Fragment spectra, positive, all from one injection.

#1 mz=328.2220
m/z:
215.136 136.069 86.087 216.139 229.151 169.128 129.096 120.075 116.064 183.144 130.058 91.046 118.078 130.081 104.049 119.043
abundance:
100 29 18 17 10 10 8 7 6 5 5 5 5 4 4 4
Ion formula C16H30N3O4+; adduct and structure open. A better scan would help confirm this. Much of the strong signal is not assigned to this ion. It comes off at 224 s.

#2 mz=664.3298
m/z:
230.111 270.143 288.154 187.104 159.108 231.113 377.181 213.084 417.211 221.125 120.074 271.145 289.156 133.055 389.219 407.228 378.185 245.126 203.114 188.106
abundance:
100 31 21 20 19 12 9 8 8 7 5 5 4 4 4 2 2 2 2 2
C30H46N7O10+; most likely C30H45N7O10 as [M+H]+. No structure assigned. It comes off at 227 s.

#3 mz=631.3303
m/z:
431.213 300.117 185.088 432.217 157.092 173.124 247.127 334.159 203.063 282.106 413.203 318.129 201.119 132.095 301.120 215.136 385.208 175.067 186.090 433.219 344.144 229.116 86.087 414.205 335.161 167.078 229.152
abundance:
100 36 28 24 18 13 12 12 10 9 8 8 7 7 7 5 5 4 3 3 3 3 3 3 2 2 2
Tentative composition C27H47N6O11+. It comes off at 231 s.
Chance of each structure for C27H46N6O11 [M+H]+: CC(C)CC(NC(=O)C1CCCN1C(=O)C(NC(=O)C(N)C(C)O)C(C)C)C(=O)NC(CC(=O)O)C(=O)NC(CO)C(=O)O (in silico), p=0.06; CC(C)CC(N)C(=O)NC(CC(=O)O)C(=O)NC(CO)C(=O)NC(CO)C(=O)N1CCCC1C(=O)NC(CC(C)C)C(=O)O, p=0.06; CC(C)CC(NC(=O)C(NC(=O)C(N)C(C)C)C(C)O)C(=O)NC(CC(=O)O)C(=O)NC(CO)C(=O)N1CCCC1C(=O)O (in silico), p=0.03; none of these, p=0.85
Assigned peaks: 431.213 C18H31N4O8+

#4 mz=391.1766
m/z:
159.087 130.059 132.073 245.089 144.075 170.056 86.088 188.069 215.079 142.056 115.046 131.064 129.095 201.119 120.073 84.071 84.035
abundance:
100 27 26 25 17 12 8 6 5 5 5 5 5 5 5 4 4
Tentatively H-trp-trp-oh, NC(Cc1c[nH]c2ccccc12)C(=O)NC(Cc1c[nH]c2ccccc12)C(=O)O or a related isomer (C22H22N4O3, [M+H]+). It comes off at 258 s.
Chance of each structure for C22H22N4O3 [M+H]+: H-trp-trp-oh, NC(Cc1c[nH]c2ccccc12)C(=O)NC(Cc1c[nH]c2ccccc12)C(=O)O, p=0.70; NC(Cc1c[nH]c2ccccc12)C(=O)OC(=O)C(N)Cc1c[nH]c2ccccc12, p=0.05; none of these, p=0.25
Assigned peaks: 159.087 C5H11N4O2+; 170.056 C6H8N3O3+

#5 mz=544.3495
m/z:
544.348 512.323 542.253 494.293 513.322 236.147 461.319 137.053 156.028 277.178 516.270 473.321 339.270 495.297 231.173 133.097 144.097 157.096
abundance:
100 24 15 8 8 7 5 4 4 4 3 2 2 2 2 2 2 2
Neutral losses: CH4O to 512.323. By mass alone: 133.097 C5H13N2O2+. It comes off at 320 s.

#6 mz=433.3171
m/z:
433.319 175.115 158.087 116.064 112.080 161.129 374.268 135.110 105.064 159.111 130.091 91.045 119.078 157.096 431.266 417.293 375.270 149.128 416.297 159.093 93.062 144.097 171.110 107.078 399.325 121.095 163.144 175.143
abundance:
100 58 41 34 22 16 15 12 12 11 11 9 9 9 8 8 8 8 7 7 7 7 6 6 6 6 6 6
Tentative composition C24H41N4O3+. Much of the strong signal is not assigned to this ion. It comes off at 340 s.

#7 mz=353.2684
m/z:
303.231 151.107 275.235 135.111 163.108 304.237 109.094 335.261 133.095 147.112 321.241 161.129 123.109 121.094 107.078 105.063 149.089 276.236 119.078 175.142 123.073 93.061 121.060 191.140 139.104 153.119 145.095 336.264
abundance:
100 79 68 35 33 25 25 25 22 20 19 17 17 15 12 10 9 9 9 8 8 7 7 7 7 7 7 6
Tentative composition C21H37O4+. Much of the strong signal is not assigned to this ion. It comes off at 415 s.

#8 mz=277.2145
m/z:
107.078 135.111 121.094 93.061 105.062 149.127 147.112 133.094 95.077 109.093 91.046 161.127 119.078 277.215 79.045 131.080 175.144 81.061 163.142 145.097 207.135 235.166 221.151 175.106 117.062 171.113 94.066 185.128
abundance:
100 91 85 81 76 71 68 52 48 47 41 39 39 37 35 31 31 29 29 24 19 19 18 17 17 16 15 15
Neutral losses: C3H6 to 235.166, C4H8 to 221.151. It comes off at 445 s.

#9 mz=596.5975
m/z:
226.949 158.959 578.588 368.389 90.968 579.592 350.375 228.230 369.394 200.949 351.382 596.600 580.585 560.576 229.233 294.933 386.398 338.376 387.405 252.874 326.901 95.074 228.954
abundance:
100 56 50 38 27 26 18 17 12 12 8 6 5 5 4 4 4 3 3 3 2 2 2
Ion formula C38H78NO3+; adduct and structure open. Much of the strong signal is not assigned to this ion. It comes off at 667 s.

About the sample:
Source: Kyphosus hawaiiensis
Instrument: maXis
Preparation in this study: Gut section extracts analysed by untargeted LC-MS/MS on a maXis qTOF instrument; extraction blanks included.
Treatment: Sargassum diet
Setting: farmed
Material: gut (foregut or midgut)
Data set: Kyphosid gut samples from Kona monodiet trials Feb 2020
